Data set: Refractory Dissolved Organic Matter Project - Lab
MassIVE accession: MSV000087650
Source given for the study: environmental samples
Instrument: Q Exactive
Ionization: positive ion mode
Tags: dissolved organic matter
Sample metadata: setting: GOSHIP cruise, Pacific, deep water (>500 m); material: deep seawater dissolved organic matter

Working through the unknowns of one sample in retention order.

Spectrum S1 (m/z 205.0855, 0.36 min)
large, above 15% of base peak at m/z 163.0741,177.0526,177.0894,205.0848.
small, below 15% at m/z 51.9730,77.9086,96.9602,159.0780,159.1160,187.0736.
Fragments: 177.0894 C11H13O2+, 163.0741 C10H11O2+. Ion formula C12H13O3+; adduct and structure open.

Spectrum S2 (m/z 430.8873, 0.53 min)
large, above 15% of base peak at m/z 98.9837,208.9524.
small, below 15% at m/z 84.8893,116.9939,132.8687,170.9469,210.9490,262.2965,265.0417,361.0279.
Reads as inorganic or metal-containing ion. Confidence 0.80.

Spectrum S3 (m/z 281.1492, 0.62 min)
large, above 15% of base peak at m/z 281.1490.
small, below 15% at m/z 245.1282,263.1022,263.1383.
Fragments: 263.1383 C14H19N2O3+, 245.1282 C14H17N2O2+. Ion formula probably C14H21N2O4+. Confidence 0.80.
Ranked candidates for C14H20N2O4 [M+H]+: O=C(O)CCCCCCCC(=O)Nc1ncccc1O (in silico) 6%; CCC(C)C(N=Cc1c(CO)cnc(C)c1O)C(=O)O 4%; something else 90%

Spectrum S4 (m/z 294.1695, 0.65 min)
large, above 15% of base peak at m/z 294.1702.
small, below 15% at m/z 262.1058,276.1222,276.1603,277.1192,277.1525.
Ion formula probably C16H24NO4+. Another ion of the same compound would help confirm this.

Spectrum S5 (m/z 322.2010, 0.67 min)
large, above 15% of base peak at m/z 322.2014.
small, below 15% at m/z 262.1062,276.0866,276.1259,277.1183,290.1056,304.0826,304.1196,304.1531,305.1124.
Ion formula probably C18H28NO4+. This scan alone may not settle the call.

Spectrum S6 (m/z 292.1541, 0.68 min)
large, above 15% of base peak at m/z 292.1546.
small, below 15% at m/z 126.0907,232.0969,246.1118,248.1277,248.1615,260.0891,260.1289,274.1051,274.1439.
Ion formula probably C16H22NO4+. This scan alone may not settle the call.

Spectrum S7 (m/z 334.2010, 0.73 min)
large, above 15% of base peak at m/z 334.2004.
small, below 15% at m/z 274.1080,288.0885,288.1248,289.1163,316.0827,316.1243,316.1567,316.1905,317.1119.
Ion formula probably C19H28NO4+. This scan alone may not settle the call.

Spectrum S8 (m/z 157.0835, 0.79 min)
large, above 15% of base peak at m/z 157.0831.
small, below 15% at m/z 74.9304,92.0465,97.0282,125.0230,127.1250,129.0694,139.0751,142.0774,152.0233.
Fragments with one fitting formula: 97.0282 C5H5O2+.

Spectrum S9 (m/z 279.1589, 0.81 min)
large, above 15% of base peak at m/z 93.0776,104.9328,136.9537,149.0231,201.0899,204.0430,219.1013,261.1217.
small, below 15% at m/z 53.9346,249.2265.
Assigned ions: 219.1013 C13H15O3+, 201.0899 C13H13O2+, 149.0231 C8H5O3+. C16H23O4+; most likely C16H22O4 as [M+H]+. No structure assigned.

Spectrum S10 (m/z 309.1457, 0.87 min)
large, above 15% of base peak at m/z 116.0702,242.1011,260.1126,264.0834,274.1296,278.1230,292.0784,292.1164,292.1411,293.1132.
Fragments with one fitting formula: 116.0702 C5H10NO2+.

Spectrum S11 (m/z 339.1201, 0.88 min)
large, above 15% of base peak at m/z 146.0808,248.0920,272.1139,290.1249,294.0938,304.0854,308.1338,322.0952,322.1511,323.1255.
Fragments with one fitting formula: 146.0808 C6H12NO3+.

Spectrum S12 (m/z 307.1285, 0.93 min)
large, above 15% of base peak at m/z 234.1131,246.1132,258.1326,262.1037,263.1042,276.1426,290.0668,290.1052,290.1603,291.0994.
Ion formula C15H19N2O5+; adduct and structure open. This scan alone may not settle the call. Much of the strong signal is not assigned to this ion.

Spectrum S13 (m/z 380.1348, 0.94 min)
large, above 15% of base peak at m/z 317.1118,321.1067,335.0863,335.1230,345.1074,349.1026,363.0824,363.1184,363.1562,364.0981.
Reads as metal adduct ion. Confidence 0.60.

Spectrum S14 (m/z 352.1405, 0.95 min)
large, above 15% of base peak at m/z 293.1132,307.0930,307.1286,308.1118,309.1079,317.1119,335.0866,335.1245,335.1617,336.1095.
Reads as metal adduct ion. Confidence 0.56.

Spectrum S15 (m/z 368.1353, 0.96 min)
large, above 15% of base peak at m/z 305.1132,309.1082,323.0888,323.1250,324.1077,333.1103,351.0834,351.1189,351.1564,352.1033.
Reads as metal adduct ion. Confidence 0.54.

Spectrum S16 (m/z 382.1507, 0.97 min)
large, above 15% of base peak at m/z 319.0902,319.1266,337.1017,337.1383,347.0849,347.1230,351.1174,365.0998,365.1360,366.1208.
Reads as metal adduct ion. This scan alone may not settle the call. Confidence 0.71.

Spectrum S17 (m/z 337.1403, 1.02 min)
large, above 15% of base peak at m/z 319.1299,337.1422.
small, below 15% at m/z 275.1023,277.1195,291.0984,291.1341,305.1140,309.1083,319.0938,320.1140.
Mass differences fit H2O to 319.1299, CH2O2 to 291.1341, C2H6O to 291.0984, C2H4O2 to 277.1195.

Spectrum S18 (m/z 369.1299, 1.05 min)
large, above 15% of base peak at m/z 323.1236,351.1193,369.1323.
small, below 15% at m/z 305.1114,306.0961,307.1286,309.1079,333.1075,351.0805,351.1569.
Mass differences fit H2O to 351.1193, 2 H2O to 333.1075, CH2O2 to 323.1236, C2H4O2 to 309.1079.

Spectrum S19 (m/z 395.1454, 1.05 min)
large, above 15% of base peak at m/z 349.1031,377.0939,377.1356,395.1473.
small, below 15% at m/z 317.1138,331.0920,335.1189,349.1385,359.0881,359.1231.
Mass differences fit 2 H2O to 359.1231, CH2O2 to 349.1385, C2H6O to 349.1031.

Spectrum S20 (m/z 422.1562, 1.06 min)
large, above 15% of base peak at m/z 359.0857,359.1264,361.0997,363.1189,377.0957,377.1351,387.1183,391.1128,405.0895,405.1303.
Mass differences fit CH5N to 391.1128, H2O + NH3 to 387.1183, CH3NO to 377.1351.

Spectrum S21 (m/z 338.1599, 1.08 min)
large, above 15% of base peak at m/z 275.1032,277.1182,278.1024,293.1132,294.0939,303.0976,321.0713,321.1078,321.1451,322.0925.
Reads as metal adduct ion. Confidence 0.75.

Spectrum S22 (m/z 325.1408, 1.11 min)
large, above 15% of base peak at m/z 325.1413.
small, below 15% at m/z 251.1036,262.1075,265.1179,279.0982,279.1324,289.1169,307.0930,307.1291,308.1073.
Mass differences fit H2O to 307.1291, C2H6O to 279.0982.

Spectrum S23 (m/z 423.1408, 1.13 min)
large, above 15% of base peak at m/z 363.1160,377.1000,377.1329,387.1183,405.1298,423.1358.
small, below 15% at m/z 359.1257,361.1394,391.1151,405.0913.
Mass differences fit H2O to 405.1298, CH4O to 391.1151, 2 H2O to 387.1183.

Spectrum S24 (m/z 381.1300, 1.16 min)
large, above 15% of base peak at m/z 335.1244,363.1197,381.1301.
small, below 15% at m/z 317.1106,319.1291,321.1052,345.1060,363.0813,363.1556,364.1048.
Reads as metal adduct ion. Confidence 0.64.

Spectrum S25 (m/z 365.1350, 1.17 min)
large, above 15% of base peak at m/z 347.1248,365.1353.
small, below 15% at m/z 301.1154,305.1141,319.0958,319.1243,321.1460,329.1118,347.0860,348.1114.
Mass differences fit H2O to 347.1248, C2H4O2 to 305.1141.

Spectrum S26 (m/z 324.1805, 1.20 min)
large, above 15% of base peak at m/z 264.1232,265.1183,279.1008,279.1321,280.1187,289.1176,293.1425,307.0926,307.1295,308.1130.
Unassigned.

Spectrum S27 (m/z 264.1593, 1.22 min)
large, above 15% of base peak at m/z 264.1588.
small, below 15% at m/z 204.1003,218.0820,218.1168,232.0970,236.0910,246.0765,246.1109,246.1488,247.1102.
Ion formula probably C15H22NO3+. This scan alone may not settle the call.

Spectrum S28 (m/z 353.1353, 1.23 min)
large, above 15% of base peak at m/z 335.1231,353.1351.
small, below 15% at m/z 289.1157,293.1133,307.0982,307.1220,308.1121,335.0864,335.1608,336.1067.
Mass differences fit H2O to 335.1231, CH3NO to 308.1121, C2H4O2 to 293.1133.

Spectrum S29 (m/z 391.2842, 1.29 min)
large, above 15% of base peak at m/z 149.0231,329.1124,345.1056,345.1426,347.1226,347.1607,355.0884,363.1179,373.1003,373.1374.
Ion formula probably C24H39O4+.

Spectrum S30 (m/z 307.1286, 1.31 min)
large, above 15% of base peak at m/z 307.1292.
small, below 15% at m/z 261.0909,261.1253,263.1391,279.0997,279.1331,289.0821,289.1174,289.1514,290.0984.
Assigned ions: 289.1174 C15H17N2O4+, 279.1331 C14H19N2O4+. Ion formula C15H19N2O5+; adduct and structure open.
